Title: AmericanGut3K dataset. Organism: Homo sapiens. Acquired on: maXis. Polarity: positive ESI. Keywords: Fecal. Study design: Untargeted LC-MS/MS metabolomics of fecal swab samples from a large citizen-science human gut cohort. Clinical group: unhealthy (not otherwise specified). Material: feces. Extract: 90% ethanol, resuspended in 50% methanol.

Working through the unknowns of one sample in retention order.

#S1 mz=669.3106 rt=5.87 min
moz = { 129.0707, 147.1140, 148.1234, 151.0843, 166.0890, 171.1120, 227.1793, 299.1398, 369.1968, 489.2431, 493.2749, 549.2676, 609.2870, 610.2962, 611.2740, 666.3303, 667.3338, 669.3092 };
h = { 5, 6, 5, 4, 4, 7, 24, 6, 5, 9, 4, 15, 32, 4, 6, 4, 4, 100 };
assignment = ["", "", "C11H16+•", "", "", "", "C17H23+", "", "", "C25H38NaO8+", "C25H42NaO8+", "C29H41O10+", "C29H46NaO12+ loss of C2H4O2", "", "", "", "", "C31H50NaO14+ (precursor)"]
-> Ion formula probably C31H50NaO14+. This scan alone may not settle the call. Estimated probability 0.80.

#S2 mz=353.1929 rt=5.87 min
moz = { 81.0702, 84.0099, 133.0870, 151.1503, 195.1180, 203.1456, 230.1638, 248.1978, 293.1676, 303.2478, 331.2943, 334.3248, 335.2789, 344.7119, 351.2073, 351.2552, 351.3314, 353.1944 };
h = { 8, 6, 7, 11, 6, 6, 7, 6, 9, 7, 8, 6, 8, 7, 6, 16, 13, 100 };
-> Unknown.

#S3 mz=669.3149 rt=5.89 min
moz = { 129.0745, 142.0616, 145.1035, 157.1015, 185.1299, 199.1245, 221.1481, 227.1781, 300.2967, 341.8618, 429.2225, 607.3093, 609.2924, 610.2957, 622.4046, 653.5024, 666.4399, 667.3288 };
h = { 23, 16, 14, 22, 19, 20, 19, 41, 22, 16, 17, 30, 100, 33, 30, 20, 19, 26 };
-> Neutral losses: C2H4O2 to 609.2924.

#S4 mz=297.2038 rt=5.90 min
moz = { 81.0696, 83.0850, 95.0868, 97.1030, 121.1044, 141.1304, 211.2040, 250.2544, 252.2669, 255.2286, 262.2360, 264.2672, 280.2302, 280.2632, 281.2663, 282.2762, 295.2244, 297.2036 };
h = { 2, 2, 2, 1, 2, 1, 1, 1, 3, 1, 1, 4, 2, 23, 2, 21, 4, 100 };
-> Composition C15H30NaO4+; not identified further. May be an in-source fragment.

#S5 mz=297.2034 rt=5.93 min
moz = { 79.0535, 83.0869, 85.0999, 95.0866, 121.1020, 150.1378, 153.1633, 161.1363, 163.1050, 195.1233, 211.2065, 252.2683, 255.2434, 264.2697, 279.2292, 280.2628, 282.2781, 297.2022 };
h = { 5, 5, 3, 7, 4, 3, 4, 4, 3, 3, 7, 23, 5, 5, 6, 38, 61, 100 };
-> Low-mass fragments fit 153.1633 C11H21+, 79.0535 C6H7+.

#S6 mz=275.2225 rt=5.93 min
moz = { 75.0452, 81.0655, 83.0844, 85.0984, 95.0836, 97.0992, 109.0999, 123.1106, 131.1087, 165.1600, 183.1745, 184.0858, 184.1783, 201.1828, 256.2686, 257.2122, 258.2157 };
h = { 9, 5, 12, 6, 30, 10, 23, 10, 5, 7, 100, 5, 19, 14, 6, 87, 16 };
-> Ion formula probably C15H31O4+. This ion alone may not settle the call.

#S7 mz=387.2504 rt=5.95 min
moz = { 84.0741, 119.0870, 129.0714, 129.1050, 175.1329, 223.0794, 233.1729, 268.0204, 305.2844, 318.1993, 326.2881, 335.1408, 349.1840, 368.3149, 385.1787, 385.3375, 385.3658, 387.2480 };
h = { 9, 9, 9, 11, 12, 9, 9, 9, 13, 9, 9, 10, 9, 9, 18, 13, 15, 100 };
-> Ion formula probably C22H36NaO4+. This ion alone may not settle the call.

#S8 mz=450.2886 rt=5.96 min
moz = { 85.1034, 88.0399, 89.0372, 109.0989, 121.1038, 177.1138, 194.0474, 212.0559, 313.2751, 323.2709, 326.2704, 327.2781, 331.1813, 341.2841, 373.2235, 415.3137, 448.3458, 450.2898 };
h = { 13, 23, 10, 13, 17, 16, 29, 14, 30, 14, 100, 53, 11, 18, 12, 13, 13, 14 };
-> Not annotated.

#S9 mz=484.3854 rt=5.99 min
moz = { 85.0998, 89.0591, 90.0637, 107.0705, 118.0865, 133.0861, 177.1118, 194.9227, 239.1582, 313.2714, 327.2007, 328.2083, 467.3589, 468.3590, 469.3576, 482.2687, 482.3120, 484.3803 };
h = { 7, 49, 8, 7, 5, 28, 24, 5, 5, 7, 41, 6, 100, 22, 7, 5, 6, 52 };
assignment = ["", "C4H9O2+", "", "C4H11O3+", "", "C6H13O3+", "C8H17O4+", "", "", "", "C14H31O8+", "", "", "", "", "", "", "C24H54NO8+ (precursor)"]
-> Ion formula probably C24H54NO8+. This scan alone may not settle the call. Estimated probability 0.66.
Structure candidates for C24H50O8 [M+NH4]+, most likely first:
  CCCCCCCCCCOCCOCCOCCOCCOCCOCCOCCO, p=0.24
  something else, p=0.76

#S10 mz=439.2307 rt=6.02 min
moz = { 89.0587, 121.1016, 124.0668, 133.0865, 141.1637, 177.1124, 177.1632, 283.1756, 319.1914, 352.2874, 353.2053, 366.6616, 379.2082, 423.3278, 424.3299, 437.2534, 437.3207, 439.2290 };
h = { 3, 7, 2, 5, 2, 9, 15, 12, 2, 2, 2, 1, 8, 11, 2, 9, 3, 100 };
assignment = ["C4H9O2+", "C9H13+", "", "C6H13O3+", "C10H21+", "C8H17O4+", "C13H21+", "", "", "", "", "", "C19H32NaO6+ loss of C2H4O2", "", "", "", "", "C21H36NaO8+ (precursor)"]
-> Likely formula C21H36O8 ([M+Na]+, ion C21H36NaO8+). Estimated probability 0.77.

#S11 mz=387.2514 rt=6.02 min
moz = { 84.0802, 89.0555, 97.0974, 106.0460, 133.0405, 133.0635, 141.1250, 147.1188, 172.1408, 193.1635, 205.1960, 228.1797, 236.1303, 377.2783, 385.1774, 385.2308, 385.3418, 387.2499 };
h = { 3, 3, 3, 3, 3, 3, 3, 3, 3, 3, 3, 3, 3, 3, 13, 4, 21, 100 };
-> Low-mass fragments fit 84.0802 C5H10N+.

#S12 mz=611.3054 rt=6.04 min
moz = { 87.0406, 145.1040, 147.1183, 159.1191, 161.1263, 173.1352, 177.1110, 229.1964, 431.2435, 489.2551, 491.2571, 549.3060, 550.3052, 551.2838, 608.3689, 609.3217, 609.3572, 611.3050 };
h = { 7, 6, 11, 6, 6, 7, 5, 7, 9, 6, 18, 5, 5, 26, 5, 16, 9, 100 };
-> Ion formula probably C29H48NaO12+. This scan alone may not settle the call.

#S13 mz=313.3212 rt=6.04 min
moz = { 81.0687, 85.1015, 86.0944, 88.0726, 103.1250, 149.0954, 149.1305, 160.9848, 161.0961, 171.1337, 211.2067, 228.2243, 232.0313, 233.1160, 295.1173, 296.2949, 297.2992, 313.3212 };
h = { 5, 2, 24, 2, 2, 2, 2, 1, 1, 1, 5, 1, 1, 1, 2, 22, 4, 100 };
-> Neutral losses: NH3 to 296.2949.

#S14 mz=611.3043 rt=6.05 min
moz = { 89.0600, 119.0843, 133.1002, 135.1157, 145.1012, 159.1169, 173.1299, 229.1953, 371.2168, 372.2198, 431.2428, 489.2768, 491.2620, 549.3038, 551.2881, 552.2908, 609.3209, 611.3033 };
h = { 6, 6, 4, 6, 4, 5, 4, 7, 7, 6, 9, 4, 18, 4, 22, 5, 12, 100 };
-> Ion formula probably C29H48NaO12+. This scan alone may not settle the call.

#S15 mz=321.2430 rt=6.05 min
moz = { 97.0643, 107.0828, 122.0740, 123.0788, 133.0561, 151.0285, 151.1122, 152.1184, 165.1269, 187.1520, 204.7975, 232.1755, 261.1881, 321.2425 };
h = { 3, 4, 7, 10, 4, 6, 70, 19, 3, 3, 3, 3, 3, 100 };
assignment = ["C6H9O+", "", "", "", "", "", "C10H15O+", "", "C11H17O+", "", "", "", "", "C20H33O3+ (precursor)"]
-> Composition C20H33O3+; not identified further. This scan alone may not settle the call. Estimated probability 0.97.
